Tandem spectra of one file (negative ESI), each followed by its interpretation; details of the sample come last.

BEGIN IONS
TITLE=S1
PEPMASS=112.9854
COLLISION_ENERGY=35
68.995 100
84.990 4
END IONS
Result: [M-H]- of C2HF3O2; best candidate, uncertain: Trifluoroacetic acid, O=C(O)C(F)(F)F. Eluted at 232 s.
Ranked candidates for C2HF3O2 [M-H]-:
60% Trifluoroacetic acid, O=C(O)C(F)(F)F
40% not listed
Peak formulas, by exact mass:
68.995 CF3- (CO2 lost)

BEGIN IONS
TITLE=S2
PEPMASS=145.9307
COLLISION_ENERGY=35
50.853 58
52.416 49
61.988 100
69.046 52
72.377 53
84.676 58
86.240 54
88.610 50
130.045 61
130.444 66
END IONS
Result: Reads as inorganic or metal-containing ion. A better scan would help confirm this. Eluted at 232 s.

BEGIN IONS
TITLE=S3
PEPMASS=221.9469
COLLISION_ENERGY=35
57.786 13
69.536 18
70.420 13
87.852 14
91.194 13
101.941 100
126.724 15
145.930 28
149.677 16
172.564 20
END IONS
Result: Reads as inorganic or metal-containing ion. A better scan would help confirm this. Eluted at 235 s.

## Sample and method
Species: Vibrio cholerae
Instrument: Thermo Fusion Orbitrap
Material: bacterial cells
Strain: N16961 background
Method: rp neg
Sample: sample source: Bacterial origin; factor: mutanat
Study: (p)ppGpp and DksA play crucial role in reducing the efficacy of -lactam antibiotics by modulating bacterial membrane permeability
